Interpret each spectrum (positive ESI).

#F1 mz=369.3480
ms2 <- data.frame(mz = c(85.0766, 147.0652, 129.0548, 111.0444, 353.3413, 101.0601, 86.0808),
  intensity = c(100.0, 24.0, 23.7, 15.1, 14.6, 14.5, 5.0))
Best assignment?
Best ion formula, uncertain: C22H45N2O2+. Confidence 0.62. Retention 6.1 min.
Candidates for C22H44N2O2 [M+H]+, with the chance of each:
  CCCCCCCCCCCCCCCCCC(=O)NCCCC(N)=O (in silico), p=0.17
  other, p=0.83
Peaks:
  85.0766: C4H9N2+
  101.0601: C5H9O2+
  111.0444: C6H7O2+

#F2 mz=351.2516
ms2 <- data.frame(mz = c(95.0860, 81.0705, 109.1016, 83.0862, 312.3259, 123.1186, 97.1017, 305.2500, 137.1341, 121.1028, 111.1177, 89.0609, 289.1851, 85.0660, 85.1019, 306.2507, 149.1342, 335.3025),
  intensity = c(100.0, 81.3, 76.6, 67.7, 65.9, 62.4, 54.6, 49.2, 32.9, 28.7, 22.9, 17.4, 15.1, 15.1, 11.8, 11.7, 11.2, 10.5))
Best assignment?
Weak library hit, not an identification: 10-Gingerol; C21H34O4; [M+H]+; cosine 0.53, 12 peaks. No formula scored well. By mass alone: 109.1016 C8H13+, 97.1017 C7H13+, 95.0860 C7H11+, 85.1019 C6H13+, 83.0862 C6H11+, 81.0705 C6H9+. Retention 6.1 min.

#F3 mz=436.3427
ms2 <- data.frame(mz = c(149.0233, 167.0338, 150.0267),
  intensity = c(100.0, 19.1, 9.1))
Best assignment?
Best ion formula, uncertain: C26H46NO4+. Another ion of the same compound would help confirm this. Confidence 0.68. Retention 6.1 min.
Peaks:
  149.0233: C8H5O3+
  167.0338: C8H7O4+

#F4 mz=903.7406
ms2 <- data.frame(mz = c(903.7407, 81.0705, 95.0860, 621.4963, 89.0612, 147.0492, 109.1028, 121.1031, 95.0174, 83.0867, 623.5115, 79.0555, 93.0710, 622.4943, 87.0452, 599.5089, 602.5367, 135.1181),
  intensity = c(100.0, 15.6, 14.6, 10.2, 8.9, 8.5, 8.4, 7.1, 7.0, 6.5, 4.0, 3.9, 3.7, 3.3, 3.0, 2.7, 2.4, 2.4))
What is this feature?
Composition C57H100NaO6+; not identified further. This scan alone may not settle the call. Retention 6.1 min.

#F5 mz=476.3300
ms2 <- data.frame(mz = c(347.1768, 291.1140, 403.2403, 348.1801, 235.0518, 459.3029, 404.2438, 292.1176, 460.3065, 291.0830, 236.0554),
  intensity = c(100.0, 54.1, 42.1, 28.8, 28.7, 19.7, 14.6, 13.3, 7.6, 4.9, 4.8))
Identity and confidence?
[M+NH4]+ of C28H43O3P; best candidate, uncertain: bis(2,4-ditert-butylphenyl) hydrogen phosphite, CC(C)(C)c1ccc(OP(O)Oc2ccc(C(C)(C)C)cc2C(C)(C)C)c(C(C)(C)C)c1. Class: Benzene and substituted derivatives. Confidence 0.58. Retention 6.1 min.
Candidates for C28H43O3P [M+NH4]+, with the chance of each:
  bis(2,4-ditert-butylphenyl) hydrogen phosphite, CC(C)(C)c1ccc(OP(O)Oc2ccc(C(C)(C)C)cc2C(C)(C)C)c(C(C)(C)C)c1, p=0.58
  other, p=0.42
Peaks:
  235.0518: C12H12O3P+
  291.1140: C16H20O3P+
  347.1768: C20H28O3P+
  403.2403: C24H36O3P+
  459.3029: C28H44O3P+

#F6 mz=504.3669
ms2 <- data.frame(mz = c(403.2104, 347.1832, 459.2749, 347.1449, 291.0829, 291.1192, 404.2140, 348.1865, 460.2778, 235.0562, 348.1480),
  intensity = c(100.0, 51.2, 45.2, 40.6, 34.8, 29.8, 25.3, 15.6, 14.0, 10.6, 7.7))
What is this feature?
Best ion formula, uncertain: C25H55KNO6+. Another ion of the same compound would help confirm this. Much of the strong signal is not assigned to this ion. Retention 6.1 min.

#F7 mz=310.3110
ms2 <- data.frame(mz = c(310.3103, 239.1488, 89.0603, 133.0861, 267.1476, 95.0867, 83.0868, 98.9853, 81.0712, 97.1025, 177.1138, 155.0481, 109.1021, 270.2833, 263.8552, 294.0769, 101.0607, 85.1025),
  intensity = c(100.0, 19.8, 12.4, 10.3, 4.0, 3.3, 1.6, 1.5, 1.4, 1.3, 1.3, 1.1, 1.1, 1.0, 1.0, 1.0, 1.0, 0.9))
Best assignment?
Composition C20H40NO+; not identified further. This scan alone may not settle the call. Retention 6.1 min.

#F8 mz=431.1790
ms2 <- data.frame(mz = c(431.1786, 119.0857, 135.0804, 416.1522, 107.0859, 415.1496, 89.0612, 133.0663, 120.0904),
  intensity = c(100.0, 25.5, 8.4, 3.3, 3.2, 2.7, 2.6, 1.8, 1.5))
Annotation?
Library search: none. Formula candidates: C20H28N2NaO7+ 0.21. By mass alone: 135.0804 C9H11O+, 119.0857 C9H11+, 107.0859 C8H11+. Retention 6.1 min.

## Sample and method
Listed for the study as a whole: Homo sapiens, environmental samples
Instrument: Orbitrap (Q-Exactive)
Study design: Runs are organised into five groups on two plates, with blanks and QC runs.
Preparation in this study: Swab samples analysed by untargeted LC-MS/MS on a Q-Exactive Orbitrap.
Material: swab
Accession: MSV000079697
